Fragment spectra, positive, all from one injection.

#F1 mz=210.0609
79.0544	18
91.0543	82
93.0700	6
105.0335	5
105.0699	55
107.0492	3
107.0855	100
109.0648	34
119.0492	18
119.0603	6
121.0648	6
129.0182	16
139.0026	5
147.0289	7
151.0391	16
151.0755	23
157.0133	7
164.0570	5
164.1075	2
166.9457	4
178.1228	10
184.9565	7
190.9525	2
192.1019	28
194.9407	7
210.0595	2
Ion formula probably C6H12NO7+. The call may need more than this one scan. Much of the strong signal is not assigned to this ion. Retention 82 s.

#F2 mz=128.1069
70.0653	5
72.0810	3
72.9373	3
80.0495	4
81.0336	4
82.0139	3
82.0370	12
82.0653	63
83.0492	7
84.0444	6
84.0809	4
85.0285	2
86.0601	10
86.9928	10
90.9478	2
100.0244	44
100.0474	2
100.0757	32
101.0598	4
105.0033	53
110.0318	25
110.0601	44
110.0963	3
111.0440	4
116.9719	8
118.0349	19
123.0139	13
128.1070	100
C7H14NO+; most likely C7H13NO as [M+H]+. No structure assigned. Retention 41 s.

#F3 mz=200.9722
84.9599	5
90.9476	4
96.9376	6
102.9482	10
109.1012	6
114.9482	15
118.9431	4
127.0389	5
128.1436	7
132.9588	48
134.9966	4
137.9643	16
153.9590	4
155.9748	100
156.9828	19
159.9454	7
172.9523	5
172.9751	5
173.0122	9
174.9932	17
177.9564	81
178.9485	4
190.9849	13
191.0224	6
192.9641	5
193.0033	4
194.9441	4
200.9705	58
Reads as inorganic or metal-containing ion. Retention 40 s.

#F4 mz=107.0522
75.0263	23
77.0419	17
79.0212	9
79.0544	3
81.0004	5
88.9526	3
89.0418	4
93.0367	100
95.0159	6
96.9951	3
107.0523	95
Neutral losses: CH2O to 77.0419, CH4O to 75.0263. Formula candidates: C4H11OS+ (score 0.71, explains 69%). The first would be C4H10OS as [M+H]+. Assuming C4H11OS+: fragments: 93.0367 C3H9OS+, 89.0418 C4H9S+, 79.0212 C2H7OS+, 77.0419 C3H9S+, 75.0263 C3H7S+. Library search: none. Retention 92 s.

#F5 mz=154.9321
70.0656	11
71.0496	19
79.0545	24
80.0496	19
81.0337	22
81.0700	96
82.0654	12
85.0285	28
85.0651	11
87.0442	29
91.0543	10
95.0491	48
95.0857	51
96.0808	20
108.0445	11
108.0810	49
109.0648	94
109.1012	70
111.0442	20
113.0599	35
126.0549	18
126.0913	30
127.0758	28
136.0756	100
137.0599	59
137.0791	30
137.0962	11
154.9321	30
Formula: undetermined. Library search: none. Retention 147 s.

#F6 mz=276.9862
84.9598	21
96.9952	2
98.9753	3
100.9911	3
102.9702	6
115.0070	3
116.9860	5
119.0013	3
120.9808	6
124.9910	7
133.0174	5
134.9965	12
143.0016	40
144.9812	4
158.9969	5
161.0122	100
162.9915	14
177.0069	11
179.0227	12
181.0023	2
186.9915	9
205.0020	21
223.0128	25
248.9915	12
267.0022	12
Likely calcium adduct ion: CaC7H9O9+. Retention 82 s.

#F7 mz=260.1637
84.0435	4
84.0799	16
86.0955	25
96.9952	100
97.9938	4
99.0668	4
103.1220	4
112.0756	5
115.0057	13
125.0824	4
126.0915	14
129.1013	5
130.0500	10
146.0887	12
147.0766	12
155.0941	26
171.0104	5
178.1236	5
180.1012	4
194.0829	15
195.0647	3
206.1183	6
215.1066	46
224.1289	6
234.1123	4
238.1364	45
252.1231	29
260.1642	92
Neutral losses: C2H7N to 215.1066. By mass alone: 126.0915 C7H12NO+, 112.0756 C6H10NO+. Formula: undetermined. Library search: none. Retention 81 s.

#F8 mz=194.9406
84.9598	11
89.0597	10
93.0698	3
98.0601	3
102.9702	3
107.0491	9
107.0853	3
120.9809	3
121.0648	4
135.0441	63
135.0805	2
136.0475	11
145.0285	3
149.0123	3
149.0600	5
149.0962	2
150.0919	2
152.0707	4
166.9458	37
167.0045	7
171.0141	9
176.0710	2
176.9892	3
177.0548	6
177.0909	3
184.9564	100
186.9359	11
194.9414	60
Neutral losses: CO to 166.9458. Formula: undetermined. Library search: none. Retention 65 s.

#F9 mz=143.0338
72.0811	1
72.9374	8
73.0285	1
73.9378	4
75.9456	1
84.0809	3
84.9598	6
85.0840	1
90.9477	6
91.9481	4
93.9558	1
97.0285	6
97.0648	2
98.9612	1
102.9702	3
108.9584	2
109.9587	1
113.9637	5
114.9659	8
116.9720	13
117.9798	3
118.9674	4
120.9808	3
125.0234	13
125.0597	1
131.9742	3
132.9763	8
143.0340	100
Neutral losses: H2O to 125.0234, CH2O2 to 97.0285. By mass alone: 125.0234 C6H5O3+, 97.0285 C5H5O2+, 73.0285 C3H5O2+. Formula: undetermined. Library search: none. Retention 47 s.

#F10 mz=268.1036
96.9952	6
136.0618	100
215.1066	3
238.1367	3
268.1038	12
Neutral losses: C5H8O4 to 136.0618. By mass alone: 136.0618 C5H6N5+. Commonly read as 136.0618 (protonated adenine), though other structures fit. Formula candidates: C10H14N5O4+ (score 0.21, explains 61%). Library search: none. Retention 81 s.

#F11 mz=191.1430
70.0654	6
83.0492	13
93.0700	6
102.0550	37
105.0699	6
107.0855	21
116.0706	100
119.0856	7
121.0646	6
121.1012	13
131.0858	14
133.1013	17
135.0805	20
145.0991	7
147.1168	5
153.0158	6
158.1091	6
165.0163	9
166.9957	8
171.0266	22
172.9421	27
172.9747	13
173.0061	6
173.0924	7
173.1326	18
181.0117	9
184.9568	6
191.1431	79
Ion formula probably C13H19O+. Retention 69 s.

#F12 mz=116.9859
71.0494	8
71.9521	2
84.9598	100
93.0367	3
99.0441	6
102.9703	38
Likely calcium adduct ion: CaC2H5O3+. Retention 83 s.

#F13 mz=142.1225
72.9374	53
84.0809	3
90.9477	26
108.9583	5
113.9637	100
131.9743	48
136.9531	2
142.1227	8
Reads as inorganic or metal-containing ion. Retention 39 s.

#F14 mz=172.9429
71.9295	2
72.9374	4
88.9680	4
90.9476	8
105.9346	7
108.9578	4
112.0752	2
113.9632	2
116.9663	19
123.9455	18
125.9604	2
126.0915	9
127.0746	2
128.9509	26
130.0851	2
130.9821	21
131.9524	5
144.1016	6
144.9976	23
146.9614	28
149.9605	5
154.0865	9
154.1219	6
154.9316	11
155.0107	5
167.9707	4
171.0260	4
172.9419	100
Reads as inorganic or metal-containing ion. Retention 103 s.

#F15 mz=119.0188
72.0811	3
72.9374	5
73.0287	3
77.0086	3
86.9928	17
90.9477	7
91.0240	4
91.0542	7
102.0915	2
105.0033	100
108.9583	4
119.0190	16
Likely magnesium adduct ion: MgC2H7O4+. Retention 89 s.

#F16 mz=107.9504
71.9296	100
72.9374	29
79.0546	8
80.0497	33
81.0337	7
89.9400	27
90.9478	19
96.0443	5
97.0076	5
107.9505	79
Likely iron adduct ion: FeH4O3+. Retention 191 s.

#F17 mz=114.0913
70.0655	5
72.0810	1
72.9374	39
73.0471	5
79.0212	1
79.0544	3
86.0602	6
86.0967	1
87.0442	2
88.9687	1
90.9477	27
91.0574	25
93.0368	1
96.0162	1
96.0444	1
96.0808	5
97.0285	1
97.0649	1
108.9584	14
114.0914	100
Ion formula C6H12NO+; adduct and structure open. Another ion of the same compound would help confirm this. Retention 120 s.

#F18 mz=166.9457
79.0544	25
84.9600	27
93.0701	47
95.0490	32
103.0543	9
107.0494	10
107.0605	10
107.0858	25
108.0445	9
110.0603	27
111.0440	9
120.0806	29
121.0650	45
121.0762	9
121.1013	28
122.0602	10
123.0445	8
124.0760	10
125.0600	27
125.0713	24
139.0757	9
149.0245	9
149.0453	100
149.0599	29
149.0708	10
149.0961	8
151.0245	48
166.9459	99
Formula: undetermined. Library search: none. Retention 148 s.

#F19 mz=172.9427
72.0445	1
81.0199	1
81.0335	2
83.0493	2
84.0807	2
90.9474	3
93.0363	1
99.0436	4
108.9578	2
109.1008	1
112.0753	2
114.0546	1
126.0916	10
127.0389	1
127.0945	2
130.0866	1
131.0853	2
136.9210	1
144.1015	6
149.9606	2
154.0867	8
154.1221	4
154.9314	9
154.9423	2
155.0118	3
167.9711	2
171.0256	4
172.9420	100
Neutral losses: H2O to 154.9314, 2 H2O to 136.9210. Formula: undetermined. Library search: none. Retention 157 s.

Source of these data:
MS platform: Q Exactive
Method: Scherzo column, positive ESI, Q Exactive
Run type: blank
Study: Tomato Endophyte Positive Mode
Repository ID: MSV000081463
